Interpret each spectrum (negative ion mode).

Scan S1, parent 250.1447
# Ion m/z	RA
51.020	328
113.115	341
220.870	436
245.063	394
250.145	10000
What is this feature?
Reads as inorganic or metal-containing ion. A better scan would help confirm this. Estimated probability 0.78. Retention 807 s. Energy setting: 21.5.

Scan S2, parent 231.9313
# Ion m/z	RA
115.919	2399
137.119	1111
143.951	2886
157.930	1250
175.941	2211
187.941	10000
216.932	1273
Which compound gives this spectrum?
Reads as inorganic or metal-containing ion. Estimated probability 0.80. Retention 808 s. Energy setting: 21.5.

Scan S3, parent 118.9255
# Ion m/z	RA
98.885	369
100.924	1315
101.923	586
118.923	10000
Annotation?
Reads as inorganic or metal-containing ion. A better scan would help confirm this. Estimated probability 0.78. The spectrum may be mixed. Retention 809 s. Energy setting: 21.5.

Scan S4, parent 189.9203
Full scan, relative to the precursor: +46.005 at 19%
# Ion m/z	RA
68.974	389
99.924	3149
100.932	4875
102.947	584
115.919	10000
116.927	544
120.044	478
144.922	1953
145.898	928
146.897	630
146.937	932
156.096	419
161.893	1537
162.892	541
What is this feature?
Reads as inorganic or metal-containing ion. Estimated probability 0.80. Retention 809 s. Energy setting: 21.5.

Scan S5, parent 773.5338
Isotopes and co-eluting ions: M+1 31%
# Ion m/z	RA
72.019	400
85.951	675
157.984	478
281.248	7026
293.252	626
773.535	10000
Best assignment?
C42H78O10P-; most likely C42H79O10P as [M-H]-. No structure assigned. Likely class: Glycerophospholipids. Estimated probability 0.72. Retention 810 s. Energy setting: 21.5.
Fragment ions: 281.248: C18H33O2- | 773.535: C42H78O10P- precursor

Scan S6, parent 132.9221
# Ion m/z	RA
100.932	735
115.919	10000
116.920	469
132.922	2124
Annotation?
Reads as inorganic or metal-containing ion. A better scan would help confirm this. Estimated probability 0.77. Retention 813 s. Energy setting: 21.5.

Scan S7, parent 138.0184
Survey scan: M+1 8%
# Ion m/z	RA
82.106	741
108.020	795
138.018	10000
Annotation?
Reads as inorganic or metal-containing ion. A better scan would help confirm this. Estimated probability 0.78. Retention 813 s. Energy setting: 21.5.

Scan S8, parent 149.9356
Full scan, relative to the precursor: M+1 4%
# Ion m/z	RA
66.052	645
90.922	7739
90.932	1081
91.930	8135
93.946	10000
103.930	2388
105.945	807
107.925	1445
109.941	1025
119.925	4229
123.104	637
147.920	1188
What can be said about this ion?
Reads as inorganic or metal-containing ion. Estimated probability 0.80. Retention 815 s. Energy setting: 21.5.

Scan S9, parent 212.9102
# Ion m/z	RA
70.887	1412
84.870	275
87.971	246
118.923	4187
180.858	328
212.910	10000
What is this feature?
Reads as inorganic or metal-containing ion. Estimated probability 0.65. Retention 815 s. Energy setting: 21.5.

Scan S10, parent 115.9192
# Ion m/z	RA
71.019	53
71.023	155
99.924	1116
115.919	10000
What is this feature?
Reads as inorganic or metal-containing ion. A better scan would help confirm this. Estimated probability 0.78. Retention 816 s. Energy setting: 21.5.

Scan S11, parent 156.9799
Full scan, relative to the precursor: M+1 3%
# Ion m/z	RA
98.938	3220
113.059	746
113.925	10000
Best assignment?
Reads as inorganic or metal-containing ion. Estimated probability 0.80. Retention 816 s. Energy setting: 21.5.

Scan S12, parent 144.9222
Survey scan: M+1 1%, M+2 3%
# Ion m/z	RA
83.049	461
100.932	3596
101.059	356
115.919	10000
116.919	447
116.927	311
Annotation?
Reads as inorganic or metal-containing ion. Estimated probability 0.80. Retention 816 s. Energy setting: 21.5.

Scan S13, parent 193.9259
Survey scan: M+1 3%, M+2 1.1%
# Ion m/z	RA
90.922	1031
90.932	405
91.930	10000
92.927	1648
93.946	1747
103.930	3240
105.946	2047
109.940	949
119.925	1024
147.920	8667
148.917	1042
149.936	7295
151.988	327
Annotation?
Reads as inorganic or metal-containing ion. Estimated probability 0.80. Retention 817 s. Energy setting: 21.5.

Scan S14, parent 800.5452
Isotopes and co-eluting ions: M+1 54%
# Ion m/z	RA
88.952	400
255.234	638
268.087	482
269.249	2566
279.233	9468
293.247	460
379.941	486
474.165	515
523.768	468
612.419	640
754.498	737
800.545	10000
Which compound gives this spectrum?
Likely the lipid PS 37:2 (C43H80NO10P, [M-H]-). Estimated probability 0.79. Retention 817 s. Energy setting: 21.5.
Fragment ions: 269.249: C17H33O2- | 279.233: C18H31O2- | 293.247: C19H33O2- | 800.545: C43H79NO10P- precursor

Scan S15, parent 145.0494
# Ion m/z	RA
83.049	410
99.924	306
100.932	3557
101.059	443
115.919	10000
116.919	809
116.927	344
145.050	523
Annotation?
Reads as inorganic or metal-containing ion. Estimated probability 0.80. The spectrum may be mixed. Retention 818 s. Energy setting: 21.5.

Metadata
Species: Solanum lycopersicum
Acquired on: Thermo Q Exactive Plus Orbitrap
Run details: strain: Moneymaker; method: C30 reversed phase, negative mode; material: roots; treatment: hypoxia (48 h waterlogging); extract: isopropanol/chloroform/methanol lipid extraction; chromatography: Reversed phase; Thermo Accucore C30 (150 x 2.1mm,2.6um)
Study: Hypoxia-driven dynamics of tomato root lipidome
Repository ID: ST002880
